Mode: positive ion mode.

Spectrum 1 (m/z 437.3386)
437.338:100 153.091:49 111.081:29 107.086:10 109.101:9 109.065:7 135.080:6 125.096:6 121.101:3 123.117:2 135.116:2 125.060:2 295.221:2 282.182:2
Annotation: By mass alone: 135.080 C9H11O+, 125.096 C8H13O+, 111.081 C7H11O+, 109.101 C8H13+, 109.065 C7H9O+, 107.086 C8H11+. Formula: undetermined. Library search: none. RT = 7.8 min

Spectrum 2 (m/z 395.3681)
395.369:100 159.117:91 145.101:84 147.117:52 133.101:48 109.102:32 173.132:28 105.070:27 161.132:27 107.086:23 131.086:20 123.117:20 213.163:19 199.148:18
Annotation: By mass alone: 173.132 C13H17+, 161.132 C12H17+, 159.117 C12H15+, 147.117 C11H15+, 145.101 C11H13+, 131.086 C10H11+, 123.117 C9H15+, 109.102 C8H13+, 107.086 C8H11+, 105.070 C8H9+. Formula: undetermined. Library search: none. RT = 8.2 min

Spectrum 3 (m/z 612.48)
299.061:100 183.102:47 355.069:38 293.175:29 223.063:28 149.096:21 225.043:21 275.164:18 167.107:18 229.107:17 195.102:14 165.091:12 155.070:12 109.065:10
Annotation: By mass alone: 149.096 C10H13O+, 109.065 C7H9O+. Formula: undetermined. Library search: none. RT = 8.1 min

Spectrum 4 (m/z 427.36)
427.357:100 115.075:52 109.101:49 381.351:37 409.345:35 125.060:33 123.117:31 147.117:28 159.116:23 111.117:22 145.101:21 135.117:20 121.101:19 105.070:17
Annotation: By mass alone: 159.116 C12H15+, 147.117 C11H15+, 145.101 C11H13+, 135.117 C10H15+, 125.060 C7H9O2+, 123.117 C9H15+, 115.075 C6H11O2+, 111.117 C8H15+, 109.101 C8H13+, 105.070 C8H9+. Formula: undetermined. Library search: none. RT = 7.6 min

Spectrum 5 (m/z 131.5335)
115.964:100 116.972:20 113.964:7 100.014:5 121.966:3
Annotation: Reads as inorganic or metal-containing ion. Estimated probability 0.80. RT = 7.5 min

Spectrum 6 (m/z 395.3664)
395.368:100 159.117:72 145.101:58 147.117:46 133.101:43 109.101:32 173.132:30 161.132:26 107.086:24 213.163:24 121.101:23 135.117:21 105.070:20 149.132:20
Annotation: By mass alone: 173.132 C13H17+, 161.132 C12H17+, 159.117 C12H15+, 149.132 C11H17+, 147.117 C11H15+, 145.101 C11H13+, 135.117 C10H15+, 109.101 C8H13+, 107.086 C8H11+, 105.070 C8H9+. Formula: undetermined. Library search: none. RT = 7.9 min

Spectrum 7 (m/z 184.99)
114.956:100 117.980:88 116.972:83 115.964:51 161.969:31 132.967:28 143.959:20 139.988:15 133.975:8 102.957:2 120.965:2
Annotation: Reads as inorganic or metal-containing ion. Estimated probability 0.80. RT = 8.0 min

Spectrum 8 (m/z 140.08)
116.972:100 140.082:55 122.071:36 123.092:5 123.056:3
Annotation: By mass alone: 122.071 C6H8N3+. Formula: undetermined. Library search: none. RT = 8.4 min

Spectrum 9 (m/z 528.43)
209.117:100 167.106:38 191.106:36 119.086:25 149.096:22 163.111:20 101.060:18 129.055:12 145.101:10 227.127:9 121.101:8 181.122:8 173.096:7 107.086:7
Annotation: By mass alone: 149.096 C10H13O+, 145.101 C11H13+, 129.055 C6H9O3+, 119.086 C9H11+, 107.086 C8H11+, 101.060 C5H9O2+. Formula: undetermined. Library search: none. RT = 7.8 min

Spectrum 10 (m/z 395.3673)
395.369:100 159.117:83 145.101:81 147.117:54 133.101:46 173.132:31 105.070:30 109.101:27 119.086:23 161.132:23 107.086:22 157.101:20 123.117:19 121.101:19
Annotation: By mass alone: 173.132 C13H17+, 161.132 C12H17+, 159.117 C12H15+, 157.101 C12H13+, 147.117 C11H15+, 145.101 C11H13+, 123.117 C9H15+, 119.086 C9H11+, 109.101 C8H13+, 107.086 C8H11+, 105.070 C8H9+. Formula: undetermined. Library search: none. RT = 7.8 min

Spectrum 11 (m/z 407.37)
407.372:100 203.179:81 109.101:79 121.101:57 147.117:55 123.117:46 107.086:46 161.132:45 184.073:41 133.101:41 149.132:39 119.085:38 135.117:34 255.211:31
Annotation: By mass alone: 161.132 C12H17+, 149.132 C11H17+, 147.117 C11H15+, 135.117 C10H15+, 123.117 C9H15+, 119.085 C9H11+, 109.101 C8H13+, 107.086 C8H11+. Formula: undetermined. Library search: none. RT = 7.7 min

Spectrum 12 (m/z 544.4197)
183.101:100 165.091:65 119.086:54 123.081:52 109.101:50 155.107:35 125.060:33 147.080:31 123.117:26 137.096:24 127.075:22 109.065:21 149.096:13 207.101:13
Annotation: By mass alone: 155.107 C9H15O2+, 149.096 C10H13O+, 127.075 C7H11O2+, 125.060 C7H9O2+, 123.117 C9H15+, 123.081 C8H11O+, 119.086 C9H11+, 109.101 C8H13+, 109.065 C7H9O+. Formula: undetermined. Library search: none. RT = 7.7 min

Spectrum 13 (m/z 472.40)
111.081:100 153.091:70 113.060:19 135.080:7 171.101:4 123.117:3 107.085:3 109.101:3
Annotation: By mass alone: 135.080 C9H11O+, 113.060 C6H9O2+, 111.081 C7H11O+. Formula: undetermined. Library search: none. RT = 7.7 min

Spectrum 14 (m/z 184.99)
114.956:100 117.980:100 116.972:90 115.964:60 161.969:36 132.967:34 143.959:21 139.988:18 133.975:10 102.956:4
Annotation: Reads as inorganic or metal-containing ion. Estimated probability 0.80. RT = 8.4 min

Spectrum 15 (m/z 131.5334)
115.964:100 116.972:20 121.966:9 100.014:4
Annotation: Reads as inorganic or metal-containing ion. Estimated probability 0.80. RT = 8.4 min

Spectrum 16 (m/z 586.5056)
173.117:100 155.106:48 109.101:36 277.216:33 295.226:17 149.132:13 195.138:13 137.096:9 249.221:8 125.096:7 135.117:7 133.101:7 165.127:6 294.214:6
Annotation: By mass alone: 155.106 C9H15O2+, 149.132 C11H17+, 137.096 C9H13O+, 135.117 C10H15+, 125.096 C8H13O+, 109.101 C8H13+. Formula: undetermined. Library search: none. RT = 7.9 min

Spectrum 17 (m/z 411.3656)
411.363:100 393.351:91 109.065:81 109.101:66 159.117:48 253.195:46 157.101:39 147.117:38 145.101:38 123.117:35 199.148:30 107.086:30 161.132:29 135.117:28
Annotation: By mass alone: 161.132 C12H17+, 159.117 C12H15+, 157.101 C12H13+, 147.117 C11H15+, 145.101 C11H13+, 135.117 C10H15+, 123.117 C9H15+, 109.101 C8H13+, 109.065 C7H9O+, 107.086 C8H11+. Formula: undetermined. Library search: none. RT = 7.5 min

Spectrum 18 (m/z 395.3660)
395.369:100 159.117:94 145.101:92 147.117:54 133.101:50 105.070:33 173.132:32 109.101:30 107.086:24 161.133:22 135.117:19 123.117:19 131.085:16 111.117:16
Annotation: By mass alone: 173.132 C13H17+, 161.133 C12H17+, 159.117 C12H15+, 147.117 C11H15+, 145.101 C11H13+, 135.117 C10H15+, 131.085 C10H11+, 123.117 C9H15+, 111.117 C8H15+, 109.101 C8H13+, 107.086 C8H11+, 105.070 C8H9+. Formula: undetermined. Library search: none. RT = 8.3 min

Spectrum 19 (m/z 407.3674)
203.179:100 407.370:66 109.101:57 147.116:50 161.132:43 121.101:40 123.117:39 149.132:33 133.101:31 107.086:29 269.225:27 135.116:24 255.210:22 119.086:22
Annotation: By mass alone: 161.132 C12H17+, 149.132 C11H17+, 147.116 C11H15+, 135.116 C10H15+, 123.117 C9H15+, 119.086 C9H11+, 109.101 C8H13+, 107.086 C8H11+. Formula: undetermined. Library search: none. RT = 8.3 min

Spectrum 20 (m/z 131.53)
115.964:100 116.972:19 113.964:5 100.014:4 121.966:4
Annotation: Reads as inorganic or metal-containing ion. Estimated probability 0.80. RT = 7.7 min

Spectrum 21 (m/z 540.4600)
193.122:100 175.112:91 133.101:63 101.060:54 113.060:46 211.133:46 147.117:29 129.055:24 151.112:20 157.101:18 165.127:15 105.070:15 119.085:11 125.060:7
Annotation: By mass alone: 165.127 C11H17O+, 157.101 C12H13+, 151.112 C10H15O+, 147.117 C11H15+, 129.055 C6H9O3+, 125.060 C7H9O2+, 119.085 C9H11+, 113.060 C6H9O2+, 105.070 C8H9+, 101.060 C5H9O2+. Formula: undetermined. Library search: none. RT = 8.4 min

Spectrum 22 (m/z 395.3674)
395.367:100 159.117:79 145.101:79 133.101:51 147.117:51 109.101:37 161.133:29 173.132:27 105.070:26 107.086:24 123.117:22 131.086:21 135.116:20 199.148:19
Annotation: By mass alone: 173.132 C13H17+, 161.133 C12H17+, 159.117 C12H15+, 147.117 C11H15+, 145.101 C11H13+, 135.116 C10H15+, 131.086 C10H11+, 123.117 C9H15+, 109.101 C8H13+, 107.086 C8H11+, 105.070 C8H9+. Formula: undetermined. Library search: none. RT = 8.0 min

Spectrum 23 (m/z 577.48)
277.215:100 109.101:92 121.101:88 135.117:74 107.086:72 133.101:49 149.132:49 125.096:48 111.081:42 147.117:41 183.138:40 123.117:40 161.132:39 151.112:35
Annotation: By mass alone: 161.132 C12H17+, 151.112 C10H15O+, 149.132 C11H17+, 147.117 C11H15+, 135.117 C10H15+, 125.096 C8H13O+, 123.117 C9H15+, 111.081 C7H11O+, 109.101 C8H13+, 107.086 C8H11+. Formula: undetermined. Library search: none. RT = 7.8 min

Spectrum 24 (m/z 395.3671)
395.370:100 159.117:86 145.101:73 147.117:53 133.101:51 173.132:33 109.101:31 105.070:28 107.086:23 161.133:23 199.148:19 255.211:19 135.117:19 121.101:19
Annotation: By mass alone: 173.132 C13H17+, 161.133 C12H17+, 159.117 C12H15+, 147.117 C11H15+, 145.101 C11H13+, 135.117 C10H15+, 109.101 C8H13+, 107.086 C8H11+, 105.070 C8H9+. Formula: undetermined. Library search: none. RT = 8.1 min

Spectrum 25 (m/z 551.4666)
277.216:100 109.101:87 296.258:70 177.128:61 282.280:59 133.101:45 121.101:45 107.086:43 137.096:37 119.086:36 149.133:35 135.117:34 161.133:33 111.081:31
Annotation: By mass alone: 161.133 C12H17+, 149.133 C11H17+, 137.096 C9H13O+, 135.117 C10H15+, 119.086 C9H11+, 111.081 C7H11O+, 109.101 C8H13+, 107.086 C8H11+. Formula: undetermined. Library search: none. RT = 8.0 min

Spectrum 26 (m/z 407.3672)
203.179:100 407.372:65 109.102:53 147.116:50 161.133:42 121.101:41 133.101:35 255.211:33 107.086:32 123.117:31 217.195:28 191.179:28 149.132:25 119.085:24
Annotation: By mass alone: 161.133 C12H17+, 149.132 C11H17+, 147.116 C11H15+, 123.117 C9H15+, 119.085 C9H11+, 109.102 C8H13+, 107.086 C8H11+. Formula: undetermined. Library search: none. RT = 8.0 min

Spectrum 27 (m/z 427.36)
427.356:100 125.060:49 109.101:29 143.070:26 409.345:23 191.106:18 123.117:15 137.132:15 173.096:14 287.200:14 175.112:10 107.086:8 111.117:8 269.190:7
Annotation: By mass alone: 143.070 C7H11O3+, 137.132 C10H17+, 125.060 C7H9O2+, 123.117 C9H15+, 111.117 C8H15+, 109.101 C8H13+, 107.086 C8H11+. Formula: undetermined. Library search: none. RT = 7.5 min

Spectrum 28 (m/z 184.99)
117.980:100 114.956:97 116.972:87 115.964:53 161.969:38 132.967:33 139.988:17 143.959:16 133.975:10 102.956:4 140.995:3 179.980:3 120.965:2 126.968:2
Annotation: Reads as inorganic or metal-containing ion. Estimated probability 0.80. RT = 8.3 min

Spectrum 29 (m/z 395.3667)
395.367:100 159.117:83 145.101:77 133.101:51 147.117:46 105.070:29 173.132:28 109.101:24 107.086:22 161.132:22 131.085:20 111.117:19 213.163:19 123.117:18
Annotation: By mass alone: 173.132 C13H17+, 161.132 C12H17+, 159.117 C12H15+, 147.117 C11H15+, 145.101 C11H13+, 131.085 C10H11+, 123.117 C9H15+, 111.117 C8H15+, 109.101 C8H13+, 107.086 C8H11+, 105.070 C8H9+. Formula: undetermined. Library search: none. RT = 7.7 min

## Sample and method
The study covers: Homo sapiens, Felis catus
Mass spectrometer: qExactive
Preparation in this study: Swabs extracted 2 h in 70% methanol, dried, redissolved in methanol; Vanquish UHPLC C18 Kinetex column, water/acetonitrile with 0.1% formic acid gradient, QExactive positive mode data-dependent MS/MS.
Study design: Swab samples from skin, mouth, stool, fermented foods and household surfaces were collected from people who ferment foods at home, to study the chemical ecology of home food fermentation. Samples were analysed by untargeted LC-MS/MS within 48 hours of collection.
Extract: 70% methanol swab extract
Method: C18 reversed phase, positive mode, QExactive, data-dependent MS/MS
Project: Fermentation Festival Samples GNPS
